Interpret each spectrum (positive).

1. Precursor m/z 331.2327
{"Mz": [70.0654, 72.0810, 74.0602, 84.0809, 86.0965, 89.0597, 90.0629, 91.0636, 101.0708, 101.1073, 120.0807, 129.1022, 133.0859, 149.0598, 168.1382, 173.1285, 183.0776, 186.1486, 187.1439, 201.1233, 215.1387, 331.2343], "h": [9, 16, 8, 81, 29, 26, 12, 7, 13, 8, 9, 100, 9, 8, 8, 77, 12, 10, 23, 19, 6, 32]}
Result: Tentative formulas, best first: C15H31N4O4+ 0.84. The first would be C15H30N4O4 as [M+H]+. Under C15H31N4O4+: fragment formulas: 215.1387 C10H19N2O3+, 201.1233 C9H17N2O3+, 187.1439 C9H19N2O2+, 186.1486 C10H20NO2+, 173.1285 C8H17N2O2+, 168.1382 C10H18NO+, 149.0598 C9H9O2+, 129.1022 C6H13N2O+, 120.0807 C8H10N+, 101.1073 C5H13N2+, 101.0708 C4H9N2O+, 86.0965 C5H12N+, 84.0809 C5H10N+, 74.0602 C3H8NO+, 72.0810 C4H10N+, 70.0654 C4H8N+. Elutes at 2.1 min.

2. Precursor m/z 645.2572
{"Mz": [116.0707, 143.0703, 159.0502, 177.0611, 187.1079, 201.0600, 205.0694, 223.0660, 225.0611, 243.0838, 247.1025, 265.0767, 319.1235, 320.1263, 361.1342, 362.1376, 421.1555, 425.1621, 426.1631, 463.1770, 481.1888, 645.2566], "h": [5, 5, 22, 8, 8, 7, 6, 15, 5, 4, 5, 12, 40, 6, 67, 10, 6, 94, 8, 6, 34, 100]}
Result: By mass alone: 143.0703 C7H11O3+, 116.0707 C5H10NO2+. Elutes at 0.4 min.

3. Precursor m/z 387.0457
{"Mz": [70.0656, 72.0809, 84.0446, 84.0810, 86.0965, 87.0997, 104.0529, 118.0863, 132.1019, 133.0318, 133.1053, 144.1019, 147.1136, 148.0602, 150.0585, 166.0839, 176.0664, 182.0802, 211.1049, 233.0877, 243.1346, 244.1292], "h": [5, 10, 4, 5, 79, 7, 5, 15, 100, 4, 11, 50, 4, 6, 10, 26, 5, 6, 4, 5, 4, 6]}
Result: Tentative formulas, best first: C12H16N2NaO9S+ 0.33. By mass alone: 144.1019 C7H14NO2+, 132.1019 C6H14NO2+, 118.0863 C5H12NO2+, 86.0965 C5H12N+, 72.0809 C4H10N+, 70.0656 C4H8N+. Commonly read as 86.0965 (leucine or isoleucine immonium), though other structures fit. Elutes at 0.3 min.

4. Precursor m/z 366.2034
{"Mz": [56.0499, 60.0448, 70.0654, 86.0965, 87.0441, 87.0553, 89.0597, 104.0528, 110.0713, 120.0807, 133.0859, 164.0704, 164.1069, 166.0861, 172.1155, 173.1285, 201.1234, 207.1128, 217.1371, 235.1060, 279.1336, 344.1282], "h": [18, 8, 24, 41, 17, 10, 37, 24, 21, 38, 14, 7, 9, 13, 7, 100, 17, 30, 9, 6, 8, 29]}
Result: By mass alone: 173.1285 C8H17N2O2+, 164.1069 C10H14NO+, 120.0807 C8H10N+, 110.0713 C5H8N3+, 89.0597 C4H9O2+, 87.0553 C3H7N2O+, 87.0441 C4H7O2+, 86.0965 C5H12N+, 70.0654 C4H8N+, 60.0448 C2H6NO+, 56.0499 C3H6N+. Commonly read as 120.0807 (phenylalanine immonium), 110.0713 (histidine immonium), 89.0597 (polyethylene glycol unit), though other structures fit. Elutes at 3.1 min.

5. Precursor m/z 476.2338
{"Mz": [59.0495, 81.0336, 85.0285, 87.0441, 97.0284, 99.0440, 101.0597, 103.0389, 113.0597, 117.0546, 120.0807, 127.0389, 127.0753, 129.0546, 139.0753, 143.0703, 155.0702, 166.0863, 167.0703, 185.0808, 203.0913, 279.1432], "h": [9, 7, 42, 19, 69, 9, 8, 14, 83, 5, 20, 9, 7, 5, 7, 100, 26, 18, 6, 56, 21, 3], "ion": ["C3H7O+", "C5H5O+", "C4H5O2+", "C4H7O2+", "C5H5O2+", "C5H7O2+", "C5H9O2+", "C4H7O3+", "C6H9O2+", "C5H9O3+", "", "C6H7O3+", "C7H11O2+", "C6H9O3+", "C8H11O2+", "C7H11O3+", "C8H11O3+", "C9H12NO2+", "C9H11O3+", "C9H13O4+", "C9H15O5+", ""]}
Result: Likely formula C18H34O13 ([M+NH4]+, ion C18H38NO13+). Confidence 0.87. Elutes at 0.4 min.

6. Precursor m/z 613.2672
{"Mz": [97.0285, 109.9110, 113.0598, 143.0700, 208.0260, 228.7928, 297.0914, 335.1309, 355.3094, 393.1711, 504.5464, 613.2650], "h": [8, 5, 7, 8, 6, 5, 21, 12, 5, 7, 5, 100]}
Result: By mass alone: 113.0598 C6H9O2+, 97.0285 C5H5O2+. Elutes at 0.7 min.

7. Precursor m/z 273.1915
{"Mz": [70.0654, 84.0809, 87.0441, 97.0284, 110.0600, 112.0868, 116.0706, 126.0661, 130.0499, 130.0974, 136.0617, 137.0457, 141.0657, 144.1019, 145.1056, 146.0922, 183.0878, 226.1191, 238.0702, 255.1075, 255.1371, 256.1299], "h": [20, 4, 3, 5, 8, 9, 4, 3, 6, 25, 4, 36, 10, 100, 3, 4, 6, 3, 3, 3, 4, 11], "ion": ["C4H8N+", "", "", "C5H5O2+ (C7H20N4O lost)", "C6H8NO+ (C6H17N3O2 lost)", "C5H10N3+ (C7H15NO3 lost)", "", "", "C5H8NO3+ (C7H17N3 lost)", "C5H12N3O+ (C7H13NO2 lost)", "", "C5H5N4O+ (C7H20O2 lost)", "C6H9N2O2+ (C6H16N2O lost)", "C7H14NO2+ (C5H11N3O lost)", "", "C5H12N3O2+ (C7H13NO lost)", "", "", "", "", "", ""]}
Result: Ion formula probably C12H25N4O3+. Confidence 0.60. Elutes at 0.3 min.

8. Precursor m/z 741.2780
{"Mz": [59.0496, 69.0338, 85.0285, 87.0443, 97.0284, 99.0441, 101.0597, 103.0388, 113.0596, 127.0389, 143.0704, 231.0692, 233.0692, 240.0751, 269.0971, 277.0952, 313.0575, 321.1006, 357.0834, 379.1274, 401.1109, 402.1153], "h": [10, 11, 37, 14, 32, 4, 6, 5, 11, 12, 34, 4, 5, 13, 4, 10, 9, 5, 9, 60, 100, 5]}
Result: By mass alone: 143.0704 C7H11O3+, 127.0389 C6H7O3+, 113.0596 C6H9O2+, 101.0597 C5H9O2+, 97.0284 C5H5O2+, 87.0443 C4H7O2+, 85.0285 C4H5O2+, 69.0338 C4H5O+, 59.0496 C3H7O+. Elutes at 2.2 min.

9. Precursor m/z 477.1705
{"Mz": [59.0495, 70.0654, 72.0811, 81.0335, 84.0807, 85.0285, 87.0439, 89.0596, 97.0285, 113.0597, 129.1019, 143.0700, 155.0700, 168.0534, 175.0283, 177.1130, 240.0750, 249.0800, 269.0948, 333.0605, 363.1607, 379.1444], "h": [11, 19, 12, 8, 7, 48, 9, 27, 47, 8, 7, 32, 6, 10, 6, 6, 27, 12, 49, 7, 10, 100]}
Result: By mass alone: 113.0597 C6H9O2+, 97.0285 C5H5O2+, 89.0596 C4H9O2+, 87.0439 C4H7O2+, 85.0285 C4H5O2+, 84.0807 C5H10N+, 81.0335 C5H5O+, 72.0811 C4H10N+, 70.0654 C4H8N+, 59.0495 C3H7O+. Commonly read as 89.0596 (polyethylene glycol unit), 70.0654 (proline immonium), though other structures fit. Elutes at 1.9 min.

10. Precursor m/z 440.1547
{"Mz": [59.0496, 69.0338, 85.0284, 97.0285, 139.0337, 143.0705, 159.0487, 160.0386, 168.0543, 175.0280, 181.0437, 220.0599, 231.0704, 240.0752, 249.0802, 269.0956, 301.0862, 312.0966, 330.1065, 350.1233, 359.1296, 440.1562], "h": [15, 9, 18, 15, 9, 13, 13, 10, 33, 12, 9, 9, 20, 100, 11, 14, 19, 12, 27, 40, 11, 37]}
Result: By mass alone: 143.0705 C7H11O3+, 97.0285 C5H5O2+, 85.0284 C4H5O2+, 69.0338 C4H5O+, 59.0496 C3H7O+. Elutes at 1.1 min.

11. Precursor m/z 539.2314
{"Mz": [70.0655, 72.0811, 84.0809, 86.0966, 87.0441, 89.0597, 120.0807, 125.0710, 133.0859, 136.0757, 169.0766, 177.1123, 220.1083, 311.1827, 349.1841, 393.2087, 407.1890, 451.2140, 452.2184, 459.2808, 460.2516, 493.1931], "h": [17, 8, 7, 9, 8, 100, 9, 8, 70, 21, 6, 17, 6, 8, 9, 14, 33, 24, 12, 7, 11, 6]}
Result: Neutral losses: C5H8O4 to 407.1890. By mass alone: 136.0757 C8H10NO+, 125.0710 C6H9N2O+, 120.0807 C8H10N+, 89.0597 C4H9O2+, 87.0441 C4H7O2+, 86.0966 C5H12N+, 84.0809 C5H10N+, 72.0811 C4H10N+, 70.0655 C4H8N+. Commonly read as 136.0757 (tyrosine immonium), 89.0597 (polyethylene glycol unit), 70.0655 (proline immonium), though other structures fit. Elutes at 2.6 min.

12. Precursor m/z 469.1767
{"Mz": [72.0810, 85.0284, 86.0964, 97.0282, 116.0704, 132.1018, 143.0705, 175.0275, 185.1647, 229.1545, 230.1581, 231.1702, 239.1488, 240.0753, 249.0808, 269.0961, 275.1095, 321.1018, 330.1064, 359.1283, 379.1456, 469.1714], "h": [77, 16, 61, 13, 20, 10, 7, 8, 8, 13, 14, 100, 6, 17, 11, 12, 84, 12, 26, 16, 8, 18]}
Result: By mass alone: 143.0705 C7H11O3+, 132.1018 C6H14NO2+, 116.0704 C5H10NO2+, 86.0964 C5H12N+, 85.0284 C4H5O2+, 72.0810 C4H10N+. Commonly read as 86.0964 (leucine or isoleucine immonium), though other structures fit. Elutes at 0.9 min.

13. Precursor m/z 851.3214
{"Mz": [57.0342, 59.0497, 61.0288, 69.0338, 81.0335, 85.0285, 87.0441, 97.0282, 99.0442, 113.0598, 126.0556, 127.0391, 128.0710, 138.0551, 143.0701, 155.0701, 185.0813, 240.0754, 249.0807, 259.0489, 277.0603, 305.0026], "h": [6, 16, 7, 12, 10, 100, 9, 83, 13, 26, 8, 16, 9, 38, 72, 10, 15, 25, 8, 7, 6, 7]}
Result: By mass alone: 143.0701 C7H11O3+, 138.0551 C7H8NO2+, 128.0710 C6H10NO2+, 127.0391 C6H7O3+, 126.0556 C6H8NO2+, 113.0598 C6H9O2+, 99.0442 C5H7O2+, 87.0441 C4H7O2+, 85.0285 C4H5O2+, 81.0335 C5H5O+, 69.0338 C4H5O+, 61.0288 C2H5O2+, 59.0497 C3H7O+, 57.0342 C3H5O+. Elutes at 2.0 min.

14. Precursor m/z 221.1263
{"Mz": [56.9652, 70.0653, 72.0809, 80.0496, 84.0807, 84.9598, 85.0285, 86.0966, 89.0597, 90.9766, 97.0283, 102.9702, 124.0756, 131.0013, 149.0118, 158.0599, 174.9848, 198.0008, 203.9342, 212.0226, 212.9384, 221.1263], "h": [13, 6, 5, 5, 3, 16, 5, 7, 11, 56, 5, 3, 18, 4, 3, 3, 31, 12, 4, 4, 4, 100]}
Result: By mass alone: 124.0756 C7H10NO+, 89.0597 C4H9O2+, 86.0966 C5H12N+, 85.0285 C4H5O2+, 84.0807 C5H10N+, 80.0496 C5H6N+, 72.0809 C4H10N+, 70.0653 C4H8N+. Commonly read as 89.0597 (polyethylene glycol unit), though other structures fit. Elutes at 1.2 min.

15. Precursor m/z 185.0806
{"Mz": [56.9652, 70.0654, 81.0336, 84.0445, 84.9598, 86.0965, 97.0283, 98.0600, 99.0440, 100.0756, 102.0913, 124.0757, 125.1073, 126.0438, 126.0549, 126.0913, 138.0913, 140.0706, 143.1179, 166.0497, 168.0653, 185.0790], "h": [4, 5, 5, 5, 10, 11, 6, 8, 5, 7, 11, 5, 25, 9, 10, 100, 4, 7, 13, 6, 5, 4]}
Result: By mass alone: 140.0706 C7H10NO2+, 126.0549 C6H8NO2+, 97.0283 C5H5O2+. Elutes at 0.5 min.

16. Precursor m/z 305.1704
{"Mz": [72.0810, 86.0964, 100.0756, 116.0705, 132.1017, 133.0171, 136.0756, 145.0970, 146.0811, 151.0278, 158.1175, 159.1126, 160.1162, 164.0705, 175.0347, 177.0434, 182.0811, 187.1076, 195.0538, 217.1048, 235.0853, 259.1651], "h": [16, 12, 94, 9, 12, 23, 23, 7, 61, 11, 6, 48, 6, 100, 6, 68, 33, 11, 14, 7, 21, 24], "ion": ["C4H10N+", "C5H12N+", "C5H10NO+", "C5H10NO2+ (C8H15NO4 lost)", "C6H14NO2+ (C7H11NO4 lost)", "", "C8H10NO+ (C5H15NO5 lost)", "C6H13N2O2+ (C7H12O4 lost)", "C6H12NO3+ (C7H13NO3 lost)", "", "C8H16NO2+ (C5H9NO4 lost)", "C7H15N2O2+ (C6H10O4 lost)", "", "C9H10NO2+ (C4H15NO4 lost)", "C5H7N2O5+ (C8H18O lost)", "", "", "C8H15N2O3+ (C5H10O3 lost)", "", "", "", "C12H23N2O4+ (CH2O2 lost)"]}
Result: Ion formula probably C13H25N2O6+. Confidence 0.58. Elutes at 0.9 min.

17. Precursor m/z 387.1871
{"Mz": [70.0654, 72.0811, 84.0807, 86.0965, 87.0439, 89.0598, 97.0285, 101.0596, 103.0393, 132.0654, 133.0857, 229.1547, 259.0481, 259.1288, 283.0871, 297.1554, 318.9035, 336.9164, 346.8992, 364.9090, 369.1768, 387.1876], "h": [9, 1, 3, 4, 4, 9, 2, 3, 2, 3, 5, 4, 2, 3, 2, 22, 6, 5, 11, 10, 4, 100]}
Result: Neutral losses: H2O to 369.1768. By mass alone: 132.0654 C5H10NO3+, 103.0393 C4H7O3+, 101.0596 C5H9O2+, 97.0285 C5H5O2+, 89.0598 C4H9O2+, 87.0439 C4H7O2+, 86.0965 C5H12N+, 84.0807 C5H10N+, 72.0811 C4H10N+, 70.0654 C4H8N+. Commonly read as 89.0598 (polyethylene glycol unit), 86.0965 (leucine or isoleucine immonium), 84.0807 (lysine or pipecolate immonium), though other structures fit. Elutes at 1.5 min.

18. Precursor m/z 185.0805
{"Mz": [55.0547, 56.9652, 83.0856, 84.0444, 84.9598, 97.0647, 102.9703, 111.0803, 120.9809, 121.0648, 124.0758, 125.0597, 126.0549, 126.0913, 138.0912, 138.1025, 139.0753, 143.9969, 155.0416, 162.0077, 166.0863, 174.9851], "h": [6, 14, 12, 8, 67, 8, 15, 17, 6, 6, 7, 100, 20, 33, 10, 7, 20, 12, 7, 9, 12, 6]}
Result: Composition C9H13O4+; not identified further. Much of the strong signal is not assigned to this ion. Elutes at 1.4 min.

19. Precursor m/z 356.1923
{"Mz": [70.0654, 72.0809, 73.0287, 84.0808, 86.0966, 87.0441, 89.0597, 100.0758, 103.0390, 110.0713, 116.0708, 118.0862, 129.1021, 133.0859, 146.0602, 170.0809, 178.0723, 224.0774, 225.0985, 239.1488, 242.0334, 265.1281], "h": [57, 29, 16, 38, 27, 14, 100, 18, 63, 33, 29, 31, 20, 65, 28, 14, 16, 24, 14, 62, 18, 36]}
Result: Tentative formulas, best first: C15H26N5O5+ 0.20; C14H30NO9+ 0.18. By mass alone: 129.1021 C6H13N2O+, 118.0862 C5H12NO2+, 116.0708 C5H10NO2+, 110.0713 C5H8N3+, 103.0390 C4H7O3+, 100.0758 C5H10NO+, 89.0597 C4H9O2+, 87.0441 C4H7O2+, 86.0966 C5H12N+, 84.0808 C5H10N+, 73.0287 C3H5O2+, 72.0809 C4H10N+, 70.0654 C4H8N+. Commonly read as 110.0713 (histidine immonium), 89.0597 (polyethylene glycol unit), 86.0966 (leucine or isoleucine immonium), though other structures fit. Elutes at 0.6 min.

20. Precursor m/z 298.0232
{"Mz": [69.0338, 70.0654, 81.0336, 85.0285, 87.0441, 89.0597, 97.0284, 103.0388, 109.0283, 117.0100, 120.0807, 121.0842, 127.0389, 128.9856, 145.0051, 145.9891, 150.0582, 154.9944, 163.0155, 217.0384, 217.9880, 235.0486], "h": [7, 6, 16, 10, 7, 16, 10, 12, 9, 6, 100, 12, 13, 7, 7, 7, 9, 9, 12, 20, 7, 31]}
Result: By mass alone: 127.0389 C6H7O3+, 109.0283 C6H5O2+, 103.0388 C4H7O3+, 97.0284 C5H5O2+, 89.0597 C4H9O2+, 87.0441 C4H7O2+, 85.0285 C4H5O2+, 81.0336 C5H5O+, 70.0654 C4H8N+, 69.0338 C4H5O+. Commonly read as 89.0597 (polyethylene glycol unit), though other structures fit. Elutes at 2.2 min.

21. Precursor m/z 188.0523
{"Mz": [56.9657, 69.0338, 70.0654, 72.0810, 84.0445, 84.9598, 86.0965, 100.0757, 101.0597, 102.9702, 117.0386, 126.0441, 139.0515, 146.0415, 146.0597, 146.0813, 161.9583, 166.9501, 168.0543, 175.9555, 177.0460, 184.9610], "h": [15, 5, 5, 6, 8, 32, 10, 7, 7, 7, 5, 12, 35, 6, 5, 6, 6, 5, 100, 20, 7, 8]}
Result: No annotation. Elutes at 1.5 min.

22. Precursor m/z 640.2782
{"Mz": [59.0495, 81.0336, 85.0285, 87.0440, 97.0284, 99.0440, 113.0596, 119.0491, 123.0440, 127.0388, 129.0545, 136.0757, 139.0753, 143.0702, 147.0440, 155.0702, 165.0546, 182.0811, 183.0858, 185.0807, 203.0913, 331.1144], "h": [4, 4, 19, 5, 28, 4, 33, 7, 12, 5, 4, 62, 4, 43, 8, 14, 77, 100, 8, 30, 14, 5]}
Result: By mass alone: 155.0702 C8H11O3+, 143.0702 C7H11O3+, 136.0757 C8H10NO+, 123.0440 C7H7O2+, 113.0596 C6H9O2+, 97.0284 C5H5O2+, 87.0440 C4H7O2+, 85.0285 C4H5O2+. Commonly read as 136.0757 (tyrosine immonium), though other structures fit. Elutes at 0.4 min.

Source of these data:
Species: Homo sapiens
Acquired on: Q Exactive
Study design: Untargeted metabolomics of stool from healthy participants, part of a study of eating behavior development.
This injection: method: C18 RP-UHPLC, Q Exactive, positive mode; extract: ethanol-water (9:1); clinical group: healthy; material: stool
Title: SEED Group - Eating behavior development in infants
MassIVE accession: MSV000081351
